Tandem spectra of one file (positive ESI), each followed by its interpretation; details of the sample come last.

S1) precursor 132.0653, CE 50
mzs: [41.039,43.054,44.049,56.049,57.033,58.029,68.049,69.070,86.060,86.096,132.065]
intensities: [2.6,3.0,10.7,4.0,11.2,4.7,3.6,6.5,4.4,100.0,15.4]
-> The ion is C5H10NO3+. Some main peaks are unassigned, so the spectrum may be mixed. The spectrum may be mixed. RT 764 s.

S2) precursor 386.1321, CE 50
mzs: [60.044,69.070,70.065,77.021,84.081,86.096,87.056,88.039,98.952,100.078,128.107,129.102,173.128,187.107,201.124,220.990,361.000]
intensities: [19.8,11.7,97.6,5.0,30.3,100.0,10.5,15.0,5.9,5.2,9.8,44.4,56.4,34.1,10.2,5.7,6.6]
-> Ion C12H25N3O9P+, likely [M+H]+ of C12H24N3O9P; structure open. The spectrum may be mixed. RT 763 s.
Peaks: m/z 60.044 C2H6NO+ | m/z 69.070 C5H9+ | m/z 70.065 C4H8N+ | m/z 84.081 C5H10N+ | m/z 86.096 C5H12N+ | m/z 87.056 C3H7N2O+ | m/z 88.039 C3H6NO2+ | m/z 128.107 C7H14NO+ | m/z 129.102 C6H13N2O+ | m/z 173.128 C8H17N2O2+ | m/z 187.107 C8H15N2O3+ | m/z 201.124 C9H17N2O3+
Structure candidates for C12H24N3O9P [M+H]+, most likely first: CC(C)CC(NC(=O)C(N)CO)C(=O)NC(COP(=O)(O)O)C(=O)O (in silico): 7% | CCC(C)C(NC(=O)C(N)CO)C(=O)NC(COP(=O)(O)O)C(=O)O (in silico): 4% | other: 89%

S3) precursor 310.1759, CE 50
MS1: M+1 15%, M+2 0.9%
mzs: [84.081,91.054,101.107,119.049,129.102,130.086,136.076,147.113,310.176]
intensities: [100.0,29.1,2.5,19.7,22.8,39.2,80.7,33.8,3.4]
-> [M+H]+ of C15H23N3O4; probably tyrosyllysine, NCCCCC(NC(=O)C(N)Cc1ccc(O)cc1)C(=O)O or a near isomer. Class: Carboxylic acids and derivatives. RT 762 s.
Peaks: m/z 84.081 C5H10N+ | m/z 91.054 C7H7+ | m/z 119.049 C8H7O+ | m/z 129.102 C6H13N2O+ | m/z 130.086 C6H12NO2+ | m/z 136.076 C8H10NO+ | m/z 147.113 C6H15N2O2+ | m/z 310.176 C15H24N3O4+ (precursor)
Structure candidates for C15H23N3O4 [M+H]+, most likely first: tyrosyllysine, NCCCCC(NC(=O)C(N)Cc1ccc(O)cc1)C(=O)O: 73% | other: 27%

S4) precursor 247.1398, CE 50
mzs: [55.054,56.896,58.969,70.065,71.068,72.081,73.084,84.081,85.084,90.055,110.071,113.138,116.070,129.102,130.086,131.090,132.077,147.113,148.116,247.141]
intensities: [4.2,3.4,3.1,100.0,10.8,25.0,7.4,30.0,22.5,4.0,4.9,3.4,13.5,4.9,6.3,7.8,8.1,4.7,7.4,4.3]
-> Tentative composition C9H19N4O4+. Class: Carboxylic acids and derivatives. The spectrum may be mixed. RT 765 s.
Peaks: m/z 55.054 C4H7+ | m/z 70.065 C4H8N+ | m/z 72.081 C4H10N+ | m/z 84.081 C5H10N+ | m/z 90.055 C3H8NO2+ | m/z 110.071 C5H8N3+ | m/z 116.070 C5H10NO2+ | m/z 129.102 C6H13N2O+ | m/z 130.086 C6H12NO2+ | m/z 132.077 C4H10N3O2+ | m/z 147.113 C6H15N2O2+ | m/z 247.141 C9H19N4O4+ (precursor)

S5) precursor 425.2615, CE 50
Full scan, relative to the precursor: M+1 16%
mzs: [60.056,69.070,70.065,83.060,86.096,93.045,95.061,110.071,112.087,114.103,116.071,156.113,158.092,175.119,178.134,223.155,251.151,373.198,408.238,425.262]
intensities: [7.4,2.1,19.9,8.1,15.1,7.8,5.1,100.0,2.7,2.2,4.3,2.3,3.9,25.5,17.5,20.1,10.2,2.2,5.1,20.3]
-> [M+H]+ of C18H32N8O4; a weak lead is CC(C)CC(NC(=O)C(N)Cc1cnc[nH]1)C(=O)NC(CCCN=C(N)N)C(=O)O or something close to it. RT 764 s.
Peaks: m/z 70.065 C4H8N+ | m/z 83.060 C4H7N2+ | m/z 86.096 C5H12N+ | m/z 93.045 C5H5N2+ | m/z 95.061 C5H7N2+ | m/z 110.071 C5H8N3+ | m/z 116.071 C5H10NO2+ | m/z 175.119 C6H15N4O2+ | m/z 178.134 C10H16N3+ | m/z 223.155 C11H19N4O+ | m/z 251.151 C12H19N4O2+ | m/z 425.262 C18H33N8O4+ (precursor)
Structure candidates for C18H32N8O4 [M+H]+, most likely first: CC(C)CC(NC(=O)C(N)Cc1cnc[nH]1)C(=O)NC(CCCN=C(N)N)C(=O)O: 17% | histidylisoleucylarginine, CCC(C)C(NC(=O)C(N)Cc1cnc[nH]1)C(=O)NC(CCCN=C(N)N)C(=O)O: 11% | other: 72%

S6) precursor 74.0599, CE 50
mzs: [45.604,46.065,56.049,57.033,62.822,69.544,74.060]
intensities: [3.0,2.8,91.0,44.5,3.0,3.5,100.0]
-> Ion C3H8NO+, likely [M+H]+ of C3H7NO; structure open. RT 764 s.
Peaks: m/z 56.049 C3H6N+ (H2O lost) | m/z 57.033 C3H5O+ (NH3 lost) | m/z 74.060 C3H8NO+ (precursor)
Structure candidates for C3H7NO [M+H]+, most likely first: Aminoacetone, CC(=O)CN: 39% | Propanamide, CCC(N)=O: 9% | 2-aminoprop-2-en-1-ol, C=C(N)CO: 3% | other: 49%

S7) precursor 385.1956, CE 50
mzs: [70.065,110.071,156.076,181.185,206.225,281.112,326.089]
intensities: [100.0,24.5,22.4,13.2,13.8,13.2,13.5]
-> Small ions: 110.071 C5H8N3+, 70.065 C4H8N+. No formula scored well. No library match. RT 766 s.

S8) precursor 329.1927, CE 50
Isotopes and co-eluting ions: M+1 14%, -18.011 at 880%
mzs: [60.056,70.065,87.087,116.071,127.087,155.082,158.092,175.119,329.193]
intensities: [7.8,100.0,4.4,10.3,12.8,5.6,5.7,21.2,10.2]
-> [M+H]+ of C13H24N6O4; a weak lead is H-Gly-Pro-Arg-OH, NCC(=O)N1CCCC1C(=O)NC(CCCN=C(N)N)C(=O)O or something close to it. RT 765 s.
Peaks: m/z 70.065 C4H8N+ | m/z 116.071 C5H10NO2+ | m/z 127.087 C6H11N2O+ | m/z 155.082 C7H11N2O2+ | m/z 158.092 C6H12N3O2+ | m/z 175.119 C6H15N4O2+ | m/z 329.193 C13H25N6O4+ (precursor)
Structure candidates for C13H24N6O4 [M+H]+, most likely first: H-Gly-Pro-Arg-OH, NCC(=O)N1CCCC1C(=O)NC(CCCN=C(N)N)C(=O)O: 68% | other: 32%

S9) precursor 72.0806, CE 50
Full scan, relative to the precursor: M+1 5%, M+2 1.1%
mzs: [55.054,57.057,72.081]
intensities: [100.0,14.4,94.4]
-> The ion is C4H10N+. Possibly formed in the source. RT 763 s.
Peaks: m/z 55.054 C4H7+ (NH3 lost) | m/z 72.081 C4H10N+ (precursor)

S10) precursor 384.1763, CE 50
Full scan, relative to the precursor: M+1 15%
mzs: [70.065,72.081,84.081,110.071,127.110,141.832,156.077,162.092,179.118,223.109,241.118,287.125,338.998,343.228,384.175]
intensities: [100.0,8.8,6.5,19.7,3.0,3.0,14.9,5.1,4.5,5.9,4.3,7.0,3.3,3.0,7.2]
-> Tentative composition C17H26N3O7+. RT 762 s.
Peaks: m/z 70.065 C4H8N+ | m/z 72.081 C4H10N+ | m/z 84.081 C5H10N+ | m/z 110.071 C5H8N3+ | m/z 156.077 C6H10N3O2+ | m/z 162.092 C10H12NO+ | m/z 179.118 C10H15N2O+ | m/z 223.109 C11H15N2O3+ | m/z 241.118 C11H17N2O4+ | m/z 384.175 C17H26N3O7+ (precursor)

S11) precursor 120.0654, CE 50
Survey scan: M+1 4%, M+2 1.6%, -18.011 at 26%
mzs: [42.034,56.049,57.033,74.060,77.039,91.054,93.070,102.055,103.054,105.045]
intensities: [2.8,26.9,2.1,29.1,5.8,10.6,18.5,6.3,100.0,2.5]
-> The ion is C4H10NO3+. RT 762 s.

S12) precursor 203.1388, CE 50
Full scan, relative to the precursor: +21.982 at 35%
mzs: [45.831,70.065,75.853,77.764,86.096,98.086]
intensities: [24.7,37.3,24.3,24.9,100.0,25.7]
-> Ion C9H19N2O3+, likely [M+H]+ of C9H18N2O3; structure open. Class: Carboxylic acids and derivatives. RT 764 s.
Peaks: m/z 70.065 C4H8N+ | m/z 86.096 C5H12N+
Structure candidates for C9H18N2O3 [M+H]+, most likely first: Leu-ala, CC(C)CC(N)C(=O)NC(C)C(=O)O: 15% | Ala-Ile, CCC(C)C(NC(=O)C(C)N)C(=O)O: 4% | Ala-Leu, CC(C)CC(NC(=O)C(C)N)C(=O)O: 3% | other: 78%

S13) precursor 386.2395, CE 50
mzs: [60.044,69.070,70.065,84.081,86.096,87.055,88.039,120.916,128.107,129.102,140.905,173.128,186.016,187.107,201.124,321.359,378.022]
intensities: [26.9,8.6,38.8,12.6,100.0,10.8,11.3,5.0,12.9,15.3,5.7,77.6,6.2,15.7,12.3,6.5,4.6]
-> Ion C17H32N5O5+, likely [M+H]+ of C17H31N5O5; structure open. The spectrum may be mixed. RT 765 s.
Peaks: m/z 60.044 C2H6NO+ | m/z 69.070 C5H9+ | m/z 70.065 C4H8N+ | m/z 84.081 C5H10N+ | m/z 86.096 C5H12N+ | m/z 87.055 C3H7N2O+ | m/z 88.039 C3H6NO2+ | m/z 128.107 C7H14NO+ | m/z 129.102 C6H13N2O+ | m/z 173.128 C8H17N2O2+ | m/z 187.107 C8H15N2O3+ | m/z 201.124 C9H17N2O3+
Structure candidates for C17H31N5O5 [M+H]+, most likely first: CC(N)C(=O)NC(CCCCN)C(=O)N1CCCC1C(=O)NC(C)C(=O)O (in silico): 7% | CC(NC(=O)C1CCCN1C(=O)C(C)NC(=O)C(N)CCCCN)C(=O)O (in silico): 3% | other: 90%

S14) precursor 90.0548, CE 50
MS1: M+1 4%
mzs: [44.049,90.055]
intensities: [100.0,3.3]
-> Ion C3H8NO2+, likely [M+H]+ of C3H7NO2; structure open. This scan alone may not settle the call. RT 764 s.
Peaks: m/z 44.049 C2H6N+ (CH2O2 lost) | m/z 90.055 C3H8NO2+ (precursor)
Structure candidates for C3H7NO2 [M+H]+, most likely first: Alanine, CC(N)C(=O)O: 46% | Sarcosine, CNCC(=O)O: 12% | other: 42%

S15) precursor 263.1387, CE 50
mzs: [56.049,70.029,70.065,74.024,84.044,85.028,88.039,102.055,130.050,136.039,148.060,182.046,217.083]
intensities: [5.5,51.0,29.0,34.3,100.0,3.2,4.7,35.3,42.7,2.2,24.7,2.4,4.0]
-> Tentative composition C14H19N2O3+. Possibly formed in the source. The spectrum may be mixed. RT 761 s.
Peaks: m/z 56.049 C3H6N+ | m/z 70.029 C3H4NO+ | m/z 70.065 C4H8N+ | m/z 74.024 C2H4NO2+ | m/z 84.044 C4H6NO+ | m/z 88.039 C3H6NO2+ | m/z 102.055 C4H8NO2+ | m/z 130.050 C5H8NO3+

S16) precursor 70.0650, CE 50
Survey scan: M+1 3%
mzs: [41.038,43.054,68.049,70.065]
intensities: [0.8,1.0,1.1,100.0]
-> The ion is C4H8N+. RT 763 s.
Peaks: m/z 41.038 C3H5+ (CH3N lost) | m/z 43.054 C3H7+ (HCN lost) | m/z 70.065 C4H8N+ (precursor)

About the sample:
Species: Escherichia coli
Mass spectrometer: Thermo Orbitrap Exploris 240
Run details: time: 4 h; strain: clinical isolate; material: culture supernatant; dose: 4x MIC
Title: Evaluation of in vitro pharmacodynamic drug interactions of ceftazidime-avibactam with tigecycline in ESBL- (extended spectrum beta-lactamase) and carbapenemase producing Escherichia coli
